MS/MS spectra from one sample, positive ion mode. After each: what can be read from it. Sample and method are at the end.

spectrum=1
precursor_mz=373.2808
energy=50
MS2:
70.0652,"40" C4H8N+
84.0807,"999" C5H10N+
86.0963,"171" C5H12N+
101.1073,"42" C5H13N2+
129.1021,"385" C6H13N2O+
197.1649,"55" C11H21N2O+
//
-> Tentatively Leu-Lys-Leu, CC(C)CC(N)C(=O)NC(CCCCN)C(=O)NC(CC(C)C)C(=O)O or a related isomer (C18H36N4O4, [M+H]+). Confidence 0.53. Elutes at 7.6 min.

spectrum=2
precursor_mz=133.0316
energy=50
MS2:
44.9793,"276" CHS+ (loss of C4H8O2)
45.0528,"51"
53.0386,"48" C4H5+ (loss of CH4O2S)
57.0335,"112" C3H5O+ (loss of C2H4OS)
58.9950,"135" C2H3S+ (loss of C3H6O2)
61.0106,"919" C2H5S+ (loss of C3H4O2)
74.9902,"71" C2H3OS+ (loss of C3H6O)
77.0058,"50" C2H5OS+ (loss of C3H4O)
85.0109,"83" C4H5S+ (loss of CH4O2)
85.0286,"88" C4H5O2+ (loss of CH4S)
86.0964,"67"
87.0262,"999" C4H7S+ (loss of CH2O2)
87.0998,"314"
133.0320,"356" precursor
//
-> C5H9O2S+; most likely C5H8O2S as [M+H]+. No structure assigned. Confidence 0.73. Elutes at 7.6 min.
Candidates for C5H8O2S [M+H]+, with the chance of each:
- 3-methylsulfanyloxolan-2-one, CSC1CCOC1=O: 0.19
- none of these: 0.81

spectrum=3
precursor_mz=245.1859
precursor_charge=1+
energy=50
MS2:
69.0698,"76" C5H9+
70.0650,"99" C4H8N+
86.0964,"999" C5H12N+
120.0811,"43" C8H10N+
//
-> Tentatively H-Leu-Ile-OH, CCC(C)C(NC(=O)C(N)CC(C)C)C(=O)O or a related isomer (C12H24N2O3, [M+H]+). Likely class: Carboxylic acids and derivatives. Confidence 0.57. Elutes at 7.6 min.

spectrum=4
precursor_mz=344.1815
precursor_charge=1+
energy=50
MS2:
70.0651,"999" C4H8N+
72.0807,"105" C4H10N+
169.1335,"175" C9H17N2O+
//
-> [M+H]+ of C15H25N3O6; probably Pro-Val-Glu, CC(C)C(NC(=O)C1CCCN1)C(=O)NC(CCC(=O)O)C(=O)O or a near isomer. Confidence 0.73. Elutes at 7.6 min.
Candidates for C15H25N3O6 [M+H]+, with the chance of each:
- Pro-Val-Glu, CC(C)C(NC(=O)C1CCCN1)C(=O)NC(CCC(=O)O)C(=O)O: 0.73
- none of these: 0.27

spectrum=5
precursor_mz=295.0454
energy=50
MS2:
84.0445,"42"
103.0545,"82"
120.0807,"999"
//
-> Small ions: 103.0545 C8H7+. Tentative formulas, best first: C10H11F3N2O3P+, score 0.14. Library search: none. The spectrum may be mixed. Elutes at 7.6 min.

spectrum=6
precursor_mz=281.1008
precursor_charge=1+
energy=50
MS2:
55.0545,"412" C4H7+
70.0652,"694" C4H8N+
72.0808,"999" C4H10N+
136.0757,"533" C8H10NO+
281.1006,"841" precursor
//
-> C13H14N4NaO2+; most likely C13H14N4O2 as [M+Na]+. No structure assigned. A better scan would help confirm this. Confidence 0.77. Elutes at 7.6 min.
Candidates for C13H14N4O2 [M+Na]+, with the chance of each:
- 1-[2-(dimethylamino)ethyl]chromeno[3,4-d]triazol-4-one, CN(C)CCn1nnc2c(=O)oc3ccccc3c21: 0.34
- none of these: 0.66

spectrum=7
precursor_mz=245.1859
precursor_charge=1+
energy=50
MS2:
69.0700,"74" C5H9+
70.0650,"124" C4H8N+
86.0963,"999" C5H12N+
//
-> Tentatively H-Leu-Ile-OH, CCC(C)C(NC(=O)C(N)CC(C)C)C(=O)O or a related isomer (C12H24N2O3, [M+H]+). Likely class: Carboxylic acids and derivatives. Confidence 0.57. Elutes at 7.7 min.

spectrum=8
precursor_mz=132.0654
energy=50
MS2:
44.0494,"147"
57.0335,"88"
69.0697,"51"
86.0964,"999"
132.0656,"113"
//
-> Composition C5H10NO3+; not identified further. Much of the strong signal is not assigned to this ion. The spectrum may be mixed. Elutes at 7.6 min.

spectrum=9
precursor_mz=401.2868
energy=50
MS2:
60.0557,"134"
70.0651,"999" C4H8N+
71.0492,"70" C4H7O+
86.0965,"293" C5H12N+
112.0870,"147" C5H10N3+
157.1089,"62" C6H13N4O+
175.1188,"48" C6H15N4O2+
183.1492,"64" C10H19N2O+
225.1719,"140"
271.1773,"63"
288.2021,"132" C12H26N5O3+
384.2622,"64"
401.2877,"212" precursor
//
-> Tentatively Arg-Ile-Ile, CCC(C)C(NC(=O)C(NC(=O)C(N)CCCN=C(N)N)C(C)CC)C(=O)O or a related isomer (C18H36N6O4, [M+H]+). Confidence 0.52. Elutes at 7.6 min.
Candidates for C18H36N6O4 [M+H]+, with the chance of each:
- Arg-Ile-Ile, CCC(C)C(NC(=O)C(NC(=O)C(N)CCCN=C(N)N)C(C)CC)C(=O)O: 0.11
- Arg-Leu-Leu, CC(C)CC(NC(=O)C(CC(C)C)NC(=O)C(N)CCCN=C(N)N)C(=O)O: 0.05
- Arg-Leu-Ile, CCC(C)C(NC(=O)C(CC(C)C)NC(=O)C(N)CCCN=C(N)N)C(=O)O: 0.04
- none of these: 0.80

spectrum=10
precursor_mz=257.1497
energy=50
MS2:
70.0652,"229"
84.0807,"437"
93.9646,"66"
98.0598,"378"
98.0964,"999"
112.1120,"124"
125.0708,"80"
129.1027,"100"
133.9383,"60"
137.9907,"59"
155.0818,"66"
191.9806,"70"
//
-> Small ions: 155.0818 C7H11N2O2+, 125.0708 C6H9N2O+, 112.1120 C7H14N+, 98.0964 C6H12N+, 98.0598 C5H8NO+, 84.0807 C5H10N+, 70.0652 C4H8N+. No confident formula. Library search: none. Elutes at 7.7 min.

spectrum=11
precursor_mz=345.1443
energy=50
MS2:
70.0651,"999" C4H8N+
71.0684,"303"
72.0805,"135" C4H10N+
73.0841,"55"
91.0543,"205" C7H7+
119.0491,"118" C8H7O+
136.0758,"576" C8H10NO+
169.1328,"108"
170.1370,"140"
//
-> [M+H]+ of C18H20N2O5; probably Tyr-Tyr, NC(Cc1ccc(O)cc1)C(=O)NC(Cc1ccc(O)cc1)C(=O)O or a near isomer. Confidence 0.78. The spectrum may be mixed. Elutes at 7.6 min.
Candidates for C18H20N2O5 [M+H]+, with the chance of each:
- Tyr-Tyr, NC(Cc1ccc(O)cc1)C(=O)NC(Cc1ccc(O)cc1)C(=O)O: 0.78
- none of these: 0.22

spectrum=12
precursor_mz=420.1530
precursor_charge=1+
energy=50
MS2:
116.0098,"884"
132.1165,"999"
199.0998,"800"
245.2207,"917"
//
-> Composition C18H27KN3O6+; not identified further. Another ion of the same compound would help confirm this. Much of the strong signal is not assigned to this ion. Elutes at 7.6 min.

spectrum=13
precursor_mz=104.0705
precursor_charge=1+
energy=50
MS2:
43.0178,"52" C2H3O+ (loss of C2H7NO)
45.0336,"82" C2H5O+ (loss of C2H5NO)
56.0494,"921" C3H6N+ (loss of CH4O2)
58.0650,"216" C3H8N+ (loss of CH2O2)
61.0106,"999"
69.0336,"74" C4H5O+ (loss of H2O + NH3)
86.0600,"46" C4H8NO+ (loss of H2O)
87.0441,"231" C4H7O2+ (loss of NH3)
104.0711,"49" precursor
//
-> C4H10NO2+; most likely C4H9NO2 as [M+H]+. No structure assigned. Confidence 0.86. Elutes at 7.7 min.
Candidates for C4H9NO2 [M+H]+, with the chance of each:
- (3-aminooxetan-3-yl)methanol, NC1(CO)COC1: 0.11
- none of these: 0.89

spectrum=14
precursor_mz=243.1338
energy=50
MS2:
84.0444,"162" C4H6NO+
84.0807,"330" C5H10N+
85.0837,"163"
86.0598,"255" C4H8NO+
86.0963,"248" C5H12N+
87.0635,"130"
95.0604,"124" C5H7N2+
98.0964,"361" C6H12N+
141.0658,"381" C6H9N2O2+
142.0701,"303"
151.1231,"260" C9H15N2+ (loss of C2H4O4)
197.1283,"454" C10H17N2O2+ (loss of CH2O2)
226.1267,"999"
243.1329,"145" precursor
//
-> C11H19N2O4+; most likely C11H18N2O4 as [M+H]+. No structure assigned. Confidence 0.96. The spectrum may be mixed. Elutes at 7.7 min.

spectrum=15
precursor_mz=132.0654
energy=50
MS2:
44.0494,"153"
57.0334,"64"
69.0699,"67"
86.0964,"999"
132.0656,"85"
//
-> Composition C5H10NO3+; not identified further. Much of the strong signal is not assigned to this ion. The spectrum may be mixed. Elutes at 7.7 min.

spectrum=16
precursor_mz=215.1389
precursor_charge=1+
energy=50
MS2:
70.0650,"999" C4H8N+
//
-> [M+H]+ of C10H18N2O3; probably H-Pro-Val-OH, CC(C)C(NC(=O)C1CCCN1)C(=O)O or a near isomer. Likely class: Carboxylic acids and derivatives. Confidence 0.78. Elutes at 7.6 min.
Candidates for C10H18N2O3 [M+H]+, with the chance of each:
- H-Pro-Val-OH, CC(C)C(NC(=O)C1CCCN1)C(=O)O: 0.78
- none of these: 0.22

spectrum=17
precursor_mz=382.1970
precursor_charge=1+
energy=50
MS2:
60.0444,"119" C2H6NO+
72.0806,"512" C4H10N+
74.0600,"274" C3H8NO+
86.0963,"999" C5H12N+
101.0709,"104" C4H9N2O+
110.0714,"389" C5H8N3+
110.0970,"100" C7H12N+
123.0441,"101" C7H7O2+
128.1071,"188" C7H14NO+
136.0756,"350" C8H10NO+
156.0769,"313" C6H10N3O2+
165.0545,"161" C9H9O3+
173.1286,"923" C8H17N2O2+
182.0816,"233" C9H12NO3+
//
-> Tentatively Ile-Ser-Tyr, CCC(C)C(N)C(=O)NC(CO)C(=O)NC(Cc1ccc(O)cc1)C(=O)O or a related isomer (C18H27N3O6, [M+H]+). Confidence 0.51. Elutes at 7.7 min.
Candidates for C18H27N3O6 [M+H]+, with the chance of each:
- Leu-Ser-Tyr, CC(C)CC(N)C(=O)NC(CO)C(=O)NC(Cc1ccc(O)cc1)C(=O)O: 0.24
- Ile-Ser-Tyr, CCC(C)C(N)C(=O)NC(CO)C(=O)NC(Cc1ccc(O)cc1)C(=O)O: 0.15
- none of these: 0.61

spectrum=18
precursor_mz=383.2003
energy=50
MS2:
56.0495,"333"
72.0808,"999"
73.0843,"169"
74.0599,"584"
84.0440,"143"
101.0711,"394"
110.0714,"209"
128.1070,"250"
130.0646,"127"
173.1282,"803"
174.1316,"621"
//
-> C18H28N3O6+; most likely C18H27N3O6 as [M+H]+. No structure assigned. The selected precursor is its M+1 isotope peak. Confidence 0.93. Elutes at 7.6 min.

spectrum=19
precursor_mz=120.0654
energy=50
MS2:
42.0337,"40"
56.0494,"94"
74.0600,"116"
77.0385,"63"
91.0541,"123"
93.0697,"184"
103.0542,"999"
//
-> Composition C4H10NO3+; not identified further. The spectrum may be mixed. Elutes at 7.6 min.

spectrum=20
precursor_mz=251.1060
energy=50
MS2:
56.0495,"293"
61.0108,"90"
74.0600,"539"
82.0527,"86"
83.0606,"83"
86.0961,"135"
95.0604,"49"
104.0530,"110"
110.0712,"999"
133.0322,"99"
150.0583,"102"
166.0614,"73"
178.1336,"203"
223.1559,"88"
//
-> Best ion formula, uncertain: C9H19N2O4S+. Elutes at 7.6 min.

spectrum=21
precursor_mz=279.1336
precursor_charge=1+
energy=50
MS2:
70.0650,"999" C4H8N+
71.0683,"373"
//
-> C14H19N2O4+; most likely C14H18N2O4 as [M+H]+. No structure assigned. A better scan would help confirm this. Confidence 0.90. Elutes at 7.7 min.
Candidates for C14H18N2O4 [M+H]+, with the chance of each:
- prolyltyrosine, O=C(O)C(Cc1ccc(O)cc1)NC(=O)C1CCCN1: 0.41
- none of these: 0.59

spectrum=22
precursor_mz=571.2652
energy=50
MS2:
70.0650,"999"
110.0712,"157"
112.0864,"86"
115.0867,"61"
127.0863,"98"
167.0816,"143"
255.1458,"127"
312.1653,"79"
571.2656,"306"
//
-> Small ions: 167.0816 C8H11N2O2+, 127.0863 C6H11N2O+, 115.0867 C5H11N2O+, 112.0864 C5H10N3+, 110.0712 C5H8N3+, 70.0650 C4H8N+. No confident formula. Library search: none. Elutes at 7.7 min.

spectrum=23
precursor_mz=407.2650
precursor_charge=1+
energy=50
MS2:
84.0807,"933" C5H10N+
86.0964,"459" C5H12N+
120.0807,"999" C8H10N+
129.1021,"355" C6H13N2O+
130.0862,"207" C6H12NO2+
147.1127,"169" C6H15N2O2+
233.1653,"125" C14H21N2O+
260.1974,"84" C12H26N3O3+
//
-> Tentatively phenylalanylleucyllysine, CC(C)CC(NC(=O)C(N)Cc1ccccc1)C(=O)NC(CCCCN)C(=O)O or a related isomer (C21H34N4O4, [M+H]+). Confidence 0.68. Elutes at 7.7 min.
Candidates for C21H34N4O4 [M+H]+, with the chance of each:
- phenylalanylleucyllysine, CC(C)CC(NC(=O)C(N)Cc1ccccc1)C(=O)NC(CCCCN)C(=O)O: 0.68
- FIK, CCC(C)C(NC(=O)C(N)Cc1ccccc1)C(=O)NC(CCCCN)C(=O)O: 0.04
- none of these: 0.28

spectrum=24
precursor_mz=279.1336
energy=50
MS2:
70.0650,"999" C4H8N+
//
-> Best ion formula, uncertain: C14H19N2O4+. Confidence 0.82. Elutes at 7.6 min.
Candidates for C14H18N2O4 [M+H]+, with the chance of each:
- prolyltyrosine, O=C(O)C(Cc1ccc(O)cc1)NC(=O)C1CCCN1: 0.44
- none of these: 0.56

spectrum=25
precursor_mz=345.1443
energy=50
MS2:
70.0651,"236" C4H8N+
71.0683,"85"
72.0810,"87" C4H10N+
91.0543,"370" C7H7+
119.0494,"227" C8H7O+
136.0757,"999" C8H10NO+
147.1120,"55" C6H15N2O2+
225.2612,"61"
//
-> [M+H]+ of C18H20N2O5; probably Tyr-Tyr, NC(Cc1ccc(O)cc1)C(=O)NC(Cc1ccc(O)cc1)C(=O)O or a near isomer. Confidence 0.84. Elutes at 7.7 min.
Candidates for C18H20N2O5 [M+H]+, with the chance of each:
- Tyr-Tyr, NC(Cc1ccc(O)cc1)C(=O)NC(Cc1ccc(O)cc1)C(=O)O: 0.84
- none of these: 0.16

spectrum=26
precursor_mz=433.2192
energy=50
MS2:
70.0650,"999" C4H8N+
84.0444,"443" C4H6NO+
95.0605,"80" C5H7N2+
112.0867,"136" C5H10N3+
113.0709,"75" C5H9N2O+
115.0864,"158" C5H11N2O+
116.0709,"90" C5H10NO2+
120.0813,"344" C8H10N+
166.0865,"129" C9H12NO2+
181.0965,"180" C9H13N2O2+
209.0928,"134" C10H13N2O3+
240.1452,"75" C10H18N5O2+
286.1519,"397" C13H22N2O5+•
433.2216,"209" precursor
//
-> C20H29N6O5+; most likely C20H28N6O5 as [M+H]+. No structure assigned. Confidence 0.87. Elutes at 7.7 min.
Candidates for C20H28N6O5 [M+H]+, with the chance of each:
- N=C(N)NCCCC(NC(=O)C1CCC(=O)N1)C(=O)NC(Cc1ccccc1)C(=O)O (in silico): 0.13
- none of these: 0.87

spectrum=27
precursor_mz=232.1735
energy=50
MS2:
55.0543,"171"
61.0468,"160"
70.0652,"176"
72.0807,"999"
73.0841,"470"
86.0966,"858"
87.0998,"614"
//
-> Tentatively ValylIsoleucine, CCC(C)C(NC(=O)C(N)C(C)C)C(=O)O or a related isomer (C11H22N2O3, [M+H]+). Likely class: Carboxylic acids and derivatives. The selected precursor is its M+1 isotope peak. Confidence 0.51. Elutes at 7.7 min.

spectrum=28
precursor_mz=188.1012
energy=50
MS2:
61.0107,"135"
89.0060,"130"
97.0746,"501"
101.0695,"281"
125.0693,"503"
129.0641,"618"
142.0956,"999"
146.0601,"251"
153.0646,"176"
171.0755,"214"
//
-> Precursor loses NH3 to 171.0755, H2O + NH3 to 153.0646, CH2O2 to 142.0956. No confident formula. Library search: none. Elutes at 7.6 min.

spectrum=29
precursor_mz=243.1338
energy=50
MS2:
56.0495,"162" C3H6N+
69.0701,"223" C5H9+
70.0652,"381" C4H8N+
84.0444,"791" C4H6NO+
84.0807,"407" C5H10N+
86.0965,"871" C5H12N+
95.0604,"248" C5H7N2+
98.0603,"350" C5H8NO+
98.0964,"877" C6H12N+
109.0759,"178" C6H9N2+
126.0556,"166" C6H8NO2+
151.1233,"509" C9H15N2+ (loss of C2H4O4)
197.1285,"999" C10H17N2O2+ (loss of CH2O2)
243.1339,"521" precursor
//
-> C11H19N2O4+; most likely C11H18N2O4 as [M+H]+. No structure assigned. A better scan would help confirm this. Confidence 0.90. Elutes at 7.6 min.

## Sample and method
Organism: Escherichia coli
Instrument: Thermo Orbitrap Exploris 240
Run details: time: 4 h; dose: 4x MIC; material: culture supernatant; strain: clinical isolate
Study: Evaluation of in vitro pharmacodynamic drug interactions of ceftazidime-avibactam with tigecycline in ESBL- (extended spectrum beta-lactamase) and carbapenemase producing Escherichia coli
